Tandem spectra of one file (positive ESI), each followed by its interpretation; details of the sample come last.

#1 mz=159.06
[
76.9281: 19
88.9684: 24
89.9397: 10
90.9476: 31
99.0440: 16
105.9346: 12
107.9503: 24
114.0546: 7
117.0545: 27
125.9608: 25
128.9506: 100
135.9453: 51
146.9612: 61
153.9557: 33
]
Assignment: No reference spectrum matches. No confident formula. Observed at 31 s.

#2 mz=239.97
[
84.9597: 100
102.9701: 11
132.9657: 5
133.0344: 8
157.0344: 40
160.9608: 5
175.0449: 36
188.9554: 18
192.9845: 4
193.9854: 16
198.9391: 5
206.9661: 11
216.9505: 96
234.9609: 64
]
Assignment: Reads as inorganic or metal-containing ion. (p = 0.80). Observed at 33 s.

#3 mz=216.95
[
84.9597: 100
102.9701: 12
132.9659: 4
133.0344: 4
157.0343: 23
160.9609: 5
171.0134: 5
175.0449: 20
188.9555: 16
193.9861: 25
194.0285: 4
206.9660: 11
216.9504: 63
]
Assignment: Reads as inorganic or metal-containing ion. This scan alone may not settle the call. (p = 0.78). Observed at 33 s.

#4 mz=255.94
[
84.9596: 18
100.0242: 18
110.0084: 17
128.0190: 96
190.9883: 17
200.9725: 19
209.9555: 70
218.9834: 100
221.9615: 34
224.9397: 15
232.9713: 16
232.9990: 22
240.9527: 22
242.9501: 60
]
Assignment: Reads as inorganic or metal-containing ion. (p = 0.80). Observed at 34 s.

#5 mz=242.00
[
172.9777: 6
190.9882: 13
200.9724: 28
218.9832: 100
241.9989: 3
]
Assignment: Reads as inorganic or metal-containing ion. (p = 0.80). Observed at 34 s.

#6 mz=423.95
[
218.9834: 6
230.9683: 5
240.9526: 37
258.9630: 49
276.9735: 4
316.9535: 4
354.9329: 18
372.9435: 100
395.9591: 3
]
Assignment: Reads as inorganic or metal-containing ion. (p = 0.80). Observed at 34 s.

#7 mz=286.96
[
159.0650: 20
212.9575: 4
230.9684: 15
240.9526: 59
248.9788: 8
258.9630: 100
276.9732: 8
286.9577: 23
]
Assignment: Reads as inorganic or metal-containing ion. (p = 0.80). Observed at 34 s.

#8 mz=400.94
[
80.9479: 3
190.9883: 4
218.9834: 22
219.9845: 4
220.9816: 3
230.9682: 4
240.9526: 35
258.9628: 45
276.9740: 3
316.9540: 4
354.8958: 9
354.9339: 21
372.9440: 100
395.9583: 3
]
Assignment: Reads as inorganic or metal-containing ion. (p = 0.80). Observed at 35 s.

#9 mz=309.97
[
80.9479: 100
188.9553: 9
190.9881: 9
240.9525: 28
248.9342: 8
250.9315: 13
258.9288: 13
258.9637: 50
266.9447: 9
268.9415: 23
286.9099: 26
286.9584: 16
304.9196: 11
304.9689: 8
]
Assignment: Reads as inorganic or metal-containing ion. (p = 0.80). Observed at 35 s.

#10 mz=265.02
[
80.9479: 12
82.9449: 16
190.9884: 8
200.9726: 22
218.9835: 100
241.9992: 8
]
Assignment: Reads as inorganic or metal-containing ion. (p = 0.80). Observed at 35 s.

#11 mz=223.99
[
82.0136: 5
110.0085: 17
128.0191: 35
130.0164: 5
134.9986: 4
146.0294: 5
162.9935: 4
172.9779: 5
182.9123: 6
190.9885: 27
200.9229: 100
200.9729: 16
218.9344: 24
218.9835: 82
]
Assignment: Reads as inorganic or metal-containing ion. This scan alone may not settle the call. (p = 0.63). Observed at 35 s.

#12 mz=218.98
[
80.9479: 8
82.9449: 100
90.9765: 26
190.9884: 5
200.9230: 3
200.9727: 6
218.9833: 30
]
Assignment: Reads as inorganic or metal-containing ion. (p = 0.80). Observed at 35 s.

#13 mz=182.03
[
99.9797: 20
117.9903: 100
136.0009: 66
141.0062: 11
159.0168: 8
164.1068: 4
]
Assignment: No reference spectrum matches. No confident formula. Observed at 37 s.

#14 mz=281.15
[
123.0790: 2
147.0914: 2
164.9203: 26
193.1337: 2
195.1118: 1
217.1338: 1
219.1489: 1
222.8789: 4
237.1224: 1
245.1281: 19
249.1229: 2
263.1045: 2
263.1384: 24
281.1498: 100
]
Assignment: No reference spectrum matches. No confident formula. Fragments with one fitting formula: 147.0914 C9H11N2+. Observed at 38 s.

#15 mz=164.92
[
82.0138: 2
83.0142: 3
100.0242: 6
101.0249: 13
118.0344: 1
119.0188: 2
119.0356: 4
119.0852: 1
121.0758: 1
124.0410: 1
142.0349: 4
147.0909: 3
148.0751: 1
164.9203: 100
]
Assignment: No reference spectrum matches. No confident formula. Observed at 38 s.

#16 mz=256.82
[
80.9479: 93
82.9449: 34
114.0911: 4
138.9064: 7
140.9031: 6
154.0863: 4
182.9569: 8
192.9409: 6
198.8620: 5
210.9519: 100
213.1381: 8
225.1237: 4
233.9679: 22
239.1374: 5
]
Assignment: Reads as inorganic or metal-containing ion. (p = 0.80). Observed at 38 s.

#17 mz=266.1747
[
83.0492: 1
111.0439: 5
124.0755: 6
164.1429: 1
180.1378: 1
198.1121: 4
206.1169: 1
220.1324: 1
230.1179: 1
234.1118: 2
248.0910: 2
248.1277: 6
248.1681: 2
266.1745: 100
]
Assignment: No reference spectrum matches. No confident formula. Fragments with one fitting formula: 164.1429 C11H18N+, 124.0755 C7H10NO+, 111.0439 C6H7O2+, 83.0492 C5H7O+. Observed at 39 s.

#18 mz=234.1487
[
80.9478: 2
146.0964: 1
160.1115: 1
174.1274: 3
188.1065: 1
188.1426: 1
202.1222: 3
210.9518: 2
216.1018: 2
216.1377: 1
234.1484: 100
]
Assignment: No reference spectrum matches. No confident formula. Fragments with one fitting formula: 174.1274 C12H16N+, 160.1115 C11H14N+, 146.0964 C10H12N+. Observed at 40 s.

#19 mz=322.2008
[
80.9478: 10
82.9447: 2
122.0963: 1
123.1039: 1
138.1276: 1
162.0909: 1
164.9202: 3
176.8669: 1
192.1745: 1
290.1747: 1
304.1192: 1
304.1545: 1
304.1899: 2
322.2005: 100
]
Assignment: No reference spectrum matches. No confident formula. Fragments with one fitting formula: 138.1276 C9H16N+, 122.0963 C8H12N+. Observed at 41 s.

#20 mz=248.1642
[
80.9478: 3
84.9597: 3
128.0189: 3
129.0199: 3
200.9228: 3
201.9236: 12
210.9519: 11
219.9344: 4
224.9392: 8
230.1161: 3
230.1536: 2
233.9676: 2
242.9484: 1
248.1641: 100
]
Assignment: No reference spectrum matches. No confident formula. Observed at 42 s.

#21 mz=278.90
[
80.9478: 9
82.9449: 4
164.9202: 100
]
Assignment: Reads as inorganic or metal-containing ion. This scan alone may not settle the call. (p = 0.78). Observed at 42 s.

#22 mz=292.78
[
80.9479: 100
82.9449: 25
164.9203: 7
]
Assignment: Reads as inorganic or metal-containing ion. (p = 0.80). Observed at 43 s.

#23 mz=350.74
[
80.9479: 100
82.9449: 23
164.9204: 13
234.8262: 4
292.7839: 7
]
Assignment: Reads as inorganic or metal-containing ion. (p = 0.80). Observed at 43 s.

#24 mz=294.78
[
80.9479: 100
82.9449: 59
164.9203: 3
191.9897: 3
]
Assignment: Reads as inorganic or metal-containing ion. (p = 0.80). Observed at 44 s.

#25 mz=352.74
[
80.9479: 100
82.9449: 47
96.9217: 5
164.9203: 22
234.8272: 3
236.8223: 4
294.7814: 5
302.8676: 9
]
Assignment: Reads as inorganic or metal-containing ion. (p = 0.80). Observed at 44 s.

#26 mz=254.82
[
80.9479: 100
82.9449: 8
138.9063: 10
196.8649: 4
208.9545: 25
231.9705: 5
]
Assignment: Reads as inorganic or metal-containing ion. (p = 0.80). Observed at 45 s.

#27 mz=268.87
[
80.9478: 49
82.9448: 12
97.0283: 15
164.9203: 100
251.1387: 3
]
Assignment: Reads as inorganic or metal-containing ion. (p = 0.80). Observed at 45 s.

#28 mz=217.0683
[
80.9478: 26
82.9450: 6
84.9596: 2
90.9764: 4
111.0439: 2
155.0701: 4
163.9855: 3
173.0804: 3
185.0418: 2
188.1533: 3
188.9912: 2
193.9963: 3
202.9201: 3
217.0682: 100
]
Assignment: Reads as inorganic or metal-containing ion. (p = 0.80). Observed at 45 s.

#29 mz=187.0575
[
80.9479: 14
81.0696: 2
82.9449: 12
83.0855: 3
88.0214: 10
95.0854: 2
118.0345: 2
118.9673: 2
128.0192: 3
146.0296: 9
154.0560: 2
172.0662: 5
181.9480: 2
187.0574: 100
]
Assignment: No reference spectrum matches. No confident formula. Observed at 46 s.
